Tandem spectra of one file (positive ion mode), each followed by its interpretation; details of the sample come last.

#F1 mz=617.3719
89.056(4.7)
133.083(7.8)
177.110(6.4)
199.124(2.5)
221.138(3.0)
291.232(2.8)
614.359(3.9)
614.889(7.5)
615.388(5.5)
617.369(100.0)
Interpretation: Tentative composition C28H57O14+. This scan alone may not settle the call. RT = 278 s

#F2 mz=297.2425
135.114(12.7)
153.126(52.4) C10H17O+
169.154(12.4)
183.137(43.8) C11H19O2+
233.226(19.7) C17H29+ loss of CH2O2 + H2O
251.237(41.2) C17H31O+ loss of CH2O2
261.218(10.7) C18H29O+ loss of 2 H2O
279.232(100.0) C18H31O2+ loss of H2O
280.234(34.4)
297.240(26.5) C18H33O3+ precursor
Interpretation: Likely formula C18H32O3 ([M+H]+, ion C18H33O3+). Confidence 0.86. RT = 283 s

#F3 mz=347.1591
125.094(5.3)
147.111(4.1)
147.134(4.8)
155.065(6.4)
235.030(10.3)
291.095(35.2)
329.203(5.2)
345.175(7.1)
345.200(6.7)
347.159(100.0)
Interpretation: Tentative composition C14H29NaO6P+. This scan alone may not settle the call. RT = 265 s

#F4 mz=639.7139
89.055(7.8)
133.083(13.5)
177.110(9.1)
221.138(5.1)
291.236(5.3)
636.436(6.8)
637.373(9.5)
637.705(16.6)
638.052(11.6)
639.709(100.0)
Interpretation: No confident match or formula. RT = 271 s

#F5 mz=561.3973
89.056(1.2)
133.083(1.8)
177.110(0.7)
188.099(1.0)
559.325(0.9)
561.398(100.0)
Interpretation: Tentative composition C28H58NaO9+. This scan alone may not settle the call. RT = 282 s

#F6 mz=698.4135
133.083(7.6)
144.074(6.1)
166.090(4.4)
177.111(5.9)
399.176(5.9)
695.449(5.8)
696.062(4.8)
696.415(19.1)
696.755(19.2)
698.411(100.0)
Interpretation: Low-mass fragments fit 144.074 C5H10N3O2+. RT = 270 s

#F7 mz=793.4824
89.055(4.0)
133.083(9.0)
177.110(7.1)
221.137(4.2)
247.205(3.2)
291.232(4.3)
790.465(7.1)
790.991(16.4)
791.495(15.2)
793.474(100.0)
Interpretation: Tentative composition C36H73O18+. RT = 274 s

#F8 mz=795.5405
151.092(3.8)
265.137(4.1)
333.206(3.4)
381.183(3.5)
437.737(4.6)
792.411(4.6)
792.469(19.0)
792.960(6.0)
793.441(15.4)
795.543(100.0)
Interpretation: Tentative composition C39H80NaO14+. This ion alone may not settle the call. RT = 265 s

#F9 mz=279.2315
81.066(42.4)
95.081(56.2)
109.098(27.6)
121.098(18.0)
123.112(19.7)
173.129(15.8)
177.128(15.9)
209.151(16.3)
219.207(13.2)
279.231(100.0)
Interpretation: The ion is C18H31O2+. Much of the strong signal is not assigned to this ion. RT = 265 s

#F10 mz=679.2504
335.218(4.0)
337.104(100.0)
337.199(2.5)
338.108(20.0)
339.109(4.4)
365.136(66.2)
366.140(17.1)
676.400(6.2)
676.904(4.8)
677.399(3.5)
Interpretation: Ranked ion formulas (unconfirmed): C40H39O10+, score 0.15. RT = 268 s

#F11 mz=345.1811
105.029(4.1) C2H5N2O3+
163.076(22.7) C10H11O2+
164.082(7.4)
235.033(3.9)
289.115(8.2) C15H17N2O4+ loss of C4H8
290.124(3.4)
292.265(3.0)
343.206(3.5)
343.230(3.5)
345.182(100.0) C19H25N2O4+ precursor
Interpretation: Tentative composition C19H25N2O4+. This scan alone may not settle the call. Confidence 0.81. RT = 264 s

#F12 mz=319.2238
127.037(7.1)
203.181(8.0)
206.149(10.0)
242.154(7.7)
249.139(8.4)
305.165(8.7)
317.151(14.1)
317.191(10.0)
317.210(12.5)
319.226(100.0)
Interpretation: Tentative composition C20H31O3+. This scan alone may not settle the call. RT = 265 s

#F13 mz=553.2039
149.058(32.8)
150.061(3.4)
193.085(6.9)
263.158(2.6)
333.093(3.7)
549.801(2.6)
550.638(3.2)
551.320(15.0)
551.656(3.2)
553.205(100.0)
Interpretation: Tentative composition C30H31O10+. The selected precursor is its M+2 isotope peak. Confidence 0.59. RT = 269 s

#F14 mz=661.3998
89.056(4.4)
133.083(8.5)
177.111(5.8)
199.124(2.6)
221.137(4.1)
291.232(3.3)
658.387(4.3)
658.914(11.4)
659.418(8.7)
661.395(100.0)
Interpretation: Tentative composition C30H61O15+. RT = 277 s

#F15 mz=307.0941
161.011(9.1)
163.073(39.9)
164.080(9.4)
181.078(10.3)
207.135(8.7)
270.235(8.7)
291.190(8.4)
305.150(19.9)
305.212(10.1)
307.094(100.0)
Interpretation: Tentative composition C17H16NaO4+. This scan alone may not settle the call. RT = 264 s

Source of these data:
Species: Homo sapiens
Acquired on: maXis
Material: skin
Clinical group: healthy
Dataset: DrugMetabolism
MassIVE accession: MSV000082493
